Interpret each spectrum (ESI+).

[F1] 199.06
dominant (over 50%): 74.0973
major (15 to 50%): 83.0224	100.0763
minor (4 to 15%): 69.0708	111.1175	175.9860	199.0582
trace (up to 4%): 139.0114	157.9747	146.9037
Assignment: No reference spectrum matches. No confident formula. Fragments with one fitting formula: 69.0708 C5H9+. Retention 14.0 min.

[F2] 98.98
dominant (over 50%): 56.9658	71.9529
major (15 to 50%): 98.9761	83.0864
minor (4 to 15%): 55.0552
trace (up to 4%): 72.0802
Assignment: Reads as inorganic or metal-containing ion. Retention 21.3 min.

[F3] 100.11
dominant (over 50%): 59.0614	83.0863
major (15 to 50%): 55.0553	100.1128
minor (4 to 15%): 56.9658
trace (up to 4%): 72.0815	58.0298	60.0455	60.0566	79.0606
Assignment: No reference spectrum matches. No confident formula. Retention 13.0 min.

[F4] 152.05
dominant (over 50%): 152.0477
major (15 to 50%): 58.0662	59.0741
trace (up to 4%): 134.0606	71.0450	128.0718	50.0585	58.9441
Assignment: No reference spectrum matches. No confident formula. Fragments with one fitting formula: 58.0662 C3H8N+. Retention 17.7 min.

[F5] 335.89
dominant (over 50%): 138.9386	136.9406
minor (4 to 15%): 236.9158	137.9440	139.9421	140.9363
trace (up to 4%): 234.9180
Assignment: Reads as inorganic or metal-containing ion. Retention 14.9 min.

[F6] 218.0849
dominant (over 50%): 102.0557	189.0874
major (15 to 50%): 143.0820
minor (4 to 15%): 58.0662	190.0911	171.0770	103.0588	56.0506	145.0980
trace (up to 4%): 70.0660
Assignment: C8H13N2O5+; most likely C8H12N2O5 as [M+H]+. No structure assigned. Likely class: Carboxylic acids and derivatives. What was isolated is the M+1 isotope of that ion. Retention 14.2 min.

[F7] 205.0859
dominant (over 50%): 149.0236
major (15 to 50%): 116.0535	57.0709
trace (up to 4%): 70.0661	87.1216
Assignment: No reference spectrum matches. No confident formula. Fragments with one fitting formula: 57.0709 C4H9+. Retention 21.5 min.

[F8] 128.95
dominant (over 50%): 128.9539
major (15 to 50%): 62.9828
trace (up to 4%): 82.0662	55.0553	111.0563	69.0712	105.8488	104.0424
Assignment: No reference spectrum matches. No confident formula. Retention 28.6 min.

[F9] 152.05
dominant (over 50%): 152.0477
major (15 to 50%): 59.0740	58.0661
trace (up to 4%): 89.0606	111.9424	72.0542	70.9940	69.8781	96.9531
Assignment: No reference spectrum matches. No confident formula. Fragments with one fitting formula: 89.0606 C4H9O2+, 58.0661 C3H8N+. Retention 27.6 min.

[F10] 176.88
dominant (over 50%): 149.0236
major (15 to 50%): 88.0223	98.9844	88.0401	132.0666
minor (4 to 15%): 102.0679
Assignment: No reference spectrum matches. No confident formula. Retention 16.2 min.

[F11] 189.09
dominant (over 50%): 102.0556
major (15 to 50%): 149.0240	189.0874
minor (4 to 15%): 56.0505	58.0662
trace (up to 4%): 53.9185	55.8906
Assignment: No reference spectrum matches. No confident formula. Fragments with one fitting formula: 58.0662 C3H8N+, 56.0505 C3H6N+. Retention 14.3 min.

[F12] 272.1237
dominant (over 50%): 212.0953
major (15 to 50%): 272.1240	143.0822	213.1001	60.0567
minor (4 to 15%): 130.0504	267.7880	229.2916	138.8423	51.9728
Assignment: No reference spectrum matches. No confident formula. Fragments with one fitting formula: 130.0504 C5H8NO3+. Retention 12.5 min.

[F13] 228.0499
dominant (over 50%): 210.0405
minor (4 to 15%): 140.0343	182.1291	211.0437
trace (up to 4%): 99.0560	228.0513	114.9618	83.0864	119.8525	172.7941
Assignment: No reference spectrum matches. No confident formula. Fragments with one fitting formula: 140.0343 C6H6NO3+. Retention 14.4 min.

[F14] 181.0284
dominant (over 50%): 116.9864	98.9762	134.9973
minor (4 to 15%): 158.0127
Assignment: Likely calcium adduct ion: CaC9H10Na+. Retention 26.5 min.

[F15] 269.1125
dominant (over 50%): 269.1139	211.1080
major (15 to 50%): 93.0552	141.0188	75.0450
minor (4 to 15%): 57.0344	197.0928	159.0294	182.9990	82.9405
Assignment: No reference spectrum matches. No confident formula. Fragments with one fitting formula: 93.0552 C3H9O3+, 75.0450 C3H7O2+, 57.0344 C3H5O+. Retention 13.5 min.

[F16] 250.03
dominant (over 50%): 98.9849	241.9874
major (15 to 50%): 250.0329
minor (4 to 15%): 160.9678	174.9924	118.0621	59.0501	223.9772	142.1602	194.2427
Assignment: Reads as inorganic or metal-containing ion. Retention 14.5 min.

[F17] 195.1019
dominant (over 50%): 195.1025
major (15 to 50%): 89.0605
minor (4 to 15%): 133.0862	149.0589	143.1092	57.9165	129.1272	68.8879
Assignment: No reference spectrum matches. No confident formula. Fragments with one fitting formula: 89.0605 C4H9O2+. Commonly read as 89.0605 (polyethylene glycol unit), though other structures fit. Retention 22.5 min.

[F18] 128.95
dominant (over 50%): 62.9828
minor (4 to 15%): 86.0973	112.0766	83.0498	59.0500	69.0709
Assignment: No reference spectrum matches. No confident formula. Retention 26.9 min.

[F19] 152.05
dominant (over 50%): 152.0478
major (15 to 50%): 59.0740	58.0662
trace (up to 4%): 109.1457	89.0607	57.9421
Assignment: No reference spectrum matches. No confident formula. Fragments with one fitting formula: 89.0607 C4H9O2+, 58.0662 C3H8N+. Retention 20.9 min.

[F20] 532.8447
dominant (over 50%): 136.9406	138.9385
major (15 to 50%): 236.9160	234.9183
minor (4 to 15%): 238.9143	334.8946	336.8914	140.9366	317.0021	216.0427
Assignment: Reads as inorganic or metal-containing ion. Retention 15.6 min.

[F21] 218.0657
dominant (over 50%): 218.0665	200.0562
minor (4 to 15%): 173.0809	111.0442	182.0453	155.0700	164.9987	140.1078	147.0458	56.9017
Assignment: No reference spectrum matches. No confident formula. Retention 13.2 min.

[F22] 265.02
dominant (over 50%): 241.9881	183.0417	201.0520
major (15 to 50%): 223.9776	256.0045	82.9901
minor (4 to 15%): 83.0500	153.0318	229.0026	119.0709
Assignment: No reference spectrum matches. No confident formula. Retention 14.3 min.

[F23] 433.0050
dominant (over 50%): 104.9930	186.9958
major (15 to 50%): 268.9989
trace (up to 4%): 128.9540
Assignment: Likely salt cluster ion: C10H15O10Na6+. Retention 16.6 min.

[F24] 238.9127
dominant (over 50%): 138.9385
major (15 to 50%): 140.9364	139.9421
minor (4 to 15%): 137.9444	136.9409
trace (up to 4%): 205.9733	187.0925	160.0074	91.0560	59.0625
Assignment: Reads as inorganic or metal-containing ion. Retention 14.9 min.

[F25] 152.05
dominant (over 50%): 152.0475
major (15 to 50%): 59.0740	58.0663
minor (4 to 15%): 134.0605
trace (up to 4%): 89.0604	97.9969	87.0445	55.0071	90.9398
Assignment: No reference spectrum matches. No confident formula. Fragments with one fitting formula: 89.0604 C4H9O2+, 58.0663 C3H8N+. Retention 13.6 min.

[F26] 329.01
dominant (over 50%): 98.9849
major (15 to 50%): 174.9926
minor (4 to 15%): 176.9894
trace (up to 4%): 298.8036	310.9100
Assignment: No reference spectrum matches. No confident formula. Retention 21.1 min.

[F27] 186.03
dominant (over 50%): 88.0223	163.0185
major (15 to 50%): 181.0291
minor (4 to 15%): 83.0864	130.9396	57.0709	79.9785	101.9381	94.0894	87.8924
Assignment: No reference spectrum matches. No confident formula. Retention 23.9 min.

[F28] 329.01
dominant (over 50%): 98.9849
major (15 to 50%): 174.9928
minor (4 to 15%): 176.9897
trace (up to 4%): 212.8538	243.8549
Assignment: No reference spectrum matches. No confident formula. Retention 26.9 min.

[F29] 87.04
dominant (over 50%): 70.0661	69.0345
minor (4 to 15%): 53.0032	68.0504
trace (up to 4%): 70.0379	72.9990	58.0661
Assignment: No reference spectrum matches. No confident formula. Retention 12.5 min.

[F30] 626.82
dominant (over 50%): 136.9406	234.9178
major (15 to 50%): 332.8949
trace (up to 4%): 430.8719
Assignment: Reads as inorganic or metal-containing ion. A better scan would help confirm this. Retention 14.9 min.

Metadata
Sample origin: Geodermatophilaceae_bacterium
Instrument: Q Exactive
Preparation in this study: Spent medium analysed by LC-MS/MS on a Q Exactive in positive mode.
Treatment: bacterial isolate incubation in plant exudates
Material: spent medium
Method: Q Exactive, positive mode, LC-MS/MS
Strain: URHB0062
Data set: Avena isolates exudates uptake
Repository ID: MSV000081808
